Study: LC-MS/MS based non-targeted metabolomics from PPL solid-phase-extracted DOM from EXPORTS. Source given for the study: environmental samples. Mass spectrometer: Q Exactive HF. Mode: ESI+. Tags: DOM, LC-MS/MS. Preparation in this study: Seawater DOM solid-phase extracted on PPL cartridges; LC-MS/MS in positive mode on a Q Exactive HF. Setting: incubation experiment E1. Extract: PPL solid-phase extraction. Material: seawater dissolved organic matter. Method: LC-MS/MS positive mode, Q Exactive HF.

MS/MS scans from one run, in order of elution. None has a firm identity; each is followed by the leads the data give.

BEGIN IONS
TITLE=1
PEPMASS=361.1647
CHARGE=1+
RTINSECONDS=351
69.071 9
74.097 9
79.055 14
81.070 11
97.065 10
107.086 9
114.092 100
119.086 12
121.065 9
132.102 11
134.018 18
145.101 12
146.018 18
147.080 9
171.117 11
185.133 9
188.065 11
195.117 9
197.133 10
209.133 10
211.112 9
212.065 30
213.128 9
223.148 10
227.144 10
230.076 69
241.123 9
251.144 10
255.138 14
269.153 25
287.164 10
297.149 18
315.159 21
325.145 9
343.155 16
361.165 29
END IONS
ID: Ion formula C20H25O6+; adduct and structure open. Some main peaks are unassigned, so the spectrum may be mixed.

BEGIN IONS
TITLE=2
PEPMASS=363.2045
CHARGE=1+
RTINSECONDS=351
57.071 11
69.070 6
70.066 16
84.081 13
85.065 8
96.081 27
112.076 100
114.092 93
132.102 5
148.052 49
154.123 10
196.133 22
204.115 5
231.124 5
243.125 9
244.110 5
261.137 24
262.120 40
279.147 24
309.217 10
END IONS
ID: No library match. No confident formula. Small ions: 114.092 C6H12NO+, 112.076 C6H10NO+, 96.081 C6H10N+, 85.065 C5H9O+, 84.081 C5H10N+, 70.066 C4H8N+, 69.070 C5H9+. Possible markers: 70.066 (proline immonium).

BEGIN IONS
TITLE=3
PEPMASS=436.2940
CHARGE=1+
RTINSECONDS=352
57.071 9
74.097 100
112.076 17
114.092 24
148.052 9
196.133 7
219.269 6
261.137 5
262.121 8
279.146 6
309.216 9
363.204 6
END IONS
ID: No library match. No confident formula. Small ions: 114.092 C6H12NO+, 112.076 C6H10NO+, 74.097 C4H12N+.

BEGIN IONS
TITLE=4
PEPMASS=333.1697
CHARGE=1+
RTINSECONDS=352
83.050 27 C5H7O+
93.070 22 C7H9+
95.086 24 C7H11+
107.086 21 C8H11+
109.065 23 C7H9O+
114.092 100
119.086 29 C9H11+
121.101 22 C9H13+
133.101 26 C10H13+
135.080 21 C9H11O+
145.101 38 C11H13+
157.101 43 C12H13+
159.117 29 C12H15+
161.096 20
171.117 42 C13H15+
173.133 22 C13H17+
183.116 21
185.133 28 C14H17+
187.111 22
199.112 31 C14H15O+
199.148 25
209.132 21
213.127 24
213.163 21
223.148 21 C17H19+
227.107 24 C15H15O2+
227.143 33 C16H19O+
241.121 24
241.159 27 C17H21O+
269.117 20
269.153 59
273.148 24
287.164 59
297.149 22 C19H21O3+
315.157 54
333.170 76 precursor
END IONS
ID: Likely formula C19H24O5 ([M+H]+, ion C19H25O5+).

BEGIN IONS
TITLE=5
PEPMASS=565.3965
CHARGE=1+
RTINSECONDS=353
69.071 7 C5H9+
74.097 10 C4H12N+
95.050 32 C6H7O+
96.081 65 C6H10N+
113.108 4 C6H13N2+
114.092 100 C6H12NO+
132.102 7 C6H14NO2+
149.059 8 C9H9O2+
190.123 5 C12H16NO+
191.107 7 C12H15O2+
207.149 11 C12H19N2O+
208.133 78 C12H18NO2+
209.165 12 C12H21N2O+
218.253 7
227.175 13 C12H23N2O2+
228.160 63 C12H22NO3+
245.187 10 C12H25N2O3+
320.234 7 C18H30N3O2+
321.217 7
340.261 9 C18H34N3O3+
341.243 30
358.269 12
433.317 4
434.301 7
547.384 7
565.399 21 precursor
END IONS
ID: Tentative composition C30H53N4O6+. This scan alone may not settle the call.

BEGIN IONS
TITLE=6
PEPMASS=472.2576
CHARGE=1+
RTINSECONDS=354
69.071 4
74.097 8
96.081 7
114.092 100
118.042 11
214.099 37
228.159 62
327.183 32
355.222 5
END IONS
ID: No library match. No confident formula. Small ions: 114.092 C6H12NO+, 96.081 C6H10N+, 74.097 C4H12N+.

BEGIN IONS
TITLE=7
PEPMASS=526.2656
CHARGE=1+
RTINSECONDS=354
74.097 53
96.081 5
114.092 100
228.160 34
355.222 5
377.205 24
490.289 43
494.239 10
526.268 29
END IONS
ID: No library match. No confident formula. Small ions: 114.092 C6H12NO+, 96.081 C6H10N+, 74.097 C4H12N+.

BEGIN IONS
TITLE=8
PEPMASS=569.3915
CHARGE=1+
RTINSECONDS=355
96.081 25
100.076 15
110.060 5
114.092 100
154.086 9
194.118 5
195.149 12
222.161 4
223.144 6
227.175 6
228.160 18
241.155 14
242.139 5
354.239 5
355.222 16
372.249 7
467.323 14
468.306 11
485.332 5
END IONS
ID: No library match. No confident formula. Small ions: 154.086 C8H12NO2+, 114.092 C6H12NO+, 100.076 C5H10NO+, 96.081 C6H10N+.

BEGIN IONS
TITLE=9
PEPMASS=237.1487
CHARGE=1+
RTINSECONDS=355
81.071 10 C6H9+
83.050 7 C5H7O+
93.070 10 C7H9+
95.050 7 C6H7O+
105.071 8 C8H9+
107.086 18 C8H11+
109.065 12 C7H9O+
119.086 10 C9H11+
121.065 9 C8H9O+
121.102 13 C9H13+
123.081 7 C8H11O+
131.086 11 C10H11+
133.101 14 C10H13+
135.080 17 C9H11O+
137.060 11 C8H9O2+
139.075 9 C8H11O2+
145.102 12 C11H13+
149.096 18 C10H13O+
149.133 9 C11H17+
153.091 7 C9H13O2+
159.117 37 C12H15+
163.076 14 C10H11O2+
163.112 8 C11H15O+
173.097 7 C12H13O+
173.133 14 C13H17+
177.092 12 C11H13O2+
177.128 20 C12H17O+
181.086 24 C10H13O3+
181.102 7
191.107 14 C12H15O2+
191.143 23
201.127 8 C14H17O+
213.923 7
219.101 6
219.138 39 C14H19O2+
237.150 100 precursor
END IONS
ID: Likely formula C14H20O3 ([M+H]+, ion C14H21O3+).

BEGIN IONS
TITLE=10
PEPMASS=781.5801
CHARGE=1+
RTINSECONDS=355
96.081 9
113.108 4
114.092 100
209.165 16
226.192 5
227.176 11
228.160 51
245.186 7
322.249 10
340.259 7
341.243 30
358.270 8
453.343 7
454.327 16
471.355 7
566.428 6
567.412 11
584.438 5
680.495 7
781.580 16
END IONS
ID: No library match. No confident formula. Small ions: 114.092 C6H12NO+, 96.081 C6H10N+.

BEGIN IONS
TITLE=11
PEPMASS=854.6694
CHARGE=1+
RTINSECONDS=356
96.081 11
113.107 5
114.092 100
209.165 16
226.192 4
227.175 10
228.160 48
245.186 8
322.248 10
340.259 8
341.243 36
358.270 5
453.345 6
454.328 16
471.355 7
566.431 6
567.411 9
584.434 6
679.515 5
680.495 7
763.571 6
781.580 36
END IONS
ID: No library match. No confident formula. Small ions: 114.092 C6H12NO+, 113.107 C6H13N2+, 96.081 C6H10N+.

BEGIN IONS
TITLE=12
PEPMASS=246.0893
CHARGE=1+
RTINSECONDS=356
111.044 5 C6H7O2+
118.042 13 C5H9ClN+
144.021 10 C6H7ClNO+
200.084 100 C10H15ClNO+
228.079 57 C11H15ClNO2+
END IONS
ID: Tentative composition C11H17ClNO3+. This ion alone may not settle the call.

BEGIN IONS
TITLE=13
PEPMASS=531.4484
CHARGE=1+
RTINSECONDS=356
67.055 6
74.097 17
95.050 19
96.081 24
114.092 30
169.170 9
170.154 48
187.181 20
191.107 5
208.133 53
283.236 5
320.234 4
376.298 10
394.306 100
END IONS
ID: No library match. No confident formula. Small ions: 170.154 C10H20NO+, 169.170 C10H21N2+, 114.092 C6H12NO+, 96.081 C6H10N+, 95.050 C6H7O+, 74.097 C4H12N+.

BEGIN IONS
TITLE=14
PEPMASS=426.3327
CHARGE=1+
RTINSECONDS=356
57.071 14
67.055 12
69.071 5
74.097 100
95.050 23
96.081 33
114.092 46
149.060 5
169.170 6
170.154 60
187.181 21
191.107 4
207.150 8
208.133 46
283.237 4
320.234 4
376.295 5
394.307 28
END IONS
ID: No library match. Candidate ion formulas, none certain: C23H44N3O4+ (score 0.61, explains 82%). The first would be C23H43N3O4 as [M+H]+. Assuming C23H44N3O4+: peaks explained: 394.307 C22H40N3O3+, 208.133 C12H18NO2+, 207.150 C12H19N2O+, 191.107 C12H15O2+, 187.181 C10H23N2O+, 170.154 C10H20NO+, 169.170 C10H21N2+, 149.060 C9H9O2+, 114.092 C6H12NO+, 96.081 C6H10N+, 95.050 C6H7O+, 74.097 C4H12N+, 69.071 C5H9+, 67.055 C5H7+, 57.071 C4H9+. Losses from the precursor: CH4O to 394.307.

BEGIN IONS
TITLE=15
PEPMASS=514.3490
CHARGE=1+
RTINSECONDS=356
69.071 7 C5H9+
74.097 11 C4H12N+
96.081 7 C6H10N+
114.092 100 C6H12NO+
129.091 8 C7H13O2+
146.118 13 C7H16NO2+
209.165 7 C12H21N2O+
215.128 14 C11H19O4+
228.160 5 C12H22NO3+
241.191 4 C13H25N2O2+
242.175 43 C13H24NO3+
259.202 10 C13H27N2O3+
354.275 5 C19H36N3O3+
355.259 34
END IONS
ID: [M+H]+ of C26H47N3O7; a weak lead is COC(=O)CCCCCNC(=O)CCCCCNC(=O)CCCCCNC(=O)CCCCC(=O)OC or something close to it. Class: Fatty Acyls.
Structure candidates for C26H47N3O7 [M+H]+, most likely first: 39% COC(=O)CCCCCNC(=O)CCCCCNC(=O)CCCCCNC(=O)CCCCC(=O)OC; 61% not listed

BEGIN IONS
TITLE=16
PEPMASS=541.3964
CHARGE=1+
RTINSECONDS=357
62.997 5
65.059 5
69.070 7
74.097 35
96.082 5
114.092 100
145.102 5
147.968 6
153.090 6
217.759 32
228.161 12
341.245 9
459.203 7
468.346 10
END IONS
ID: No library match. No confident formula. Small ions: 145.102 C11H13+, 114.092 C6H12NO+, 96.082 C6H10N+, 74.097 C4H12N+, 69.070 C5H9+.
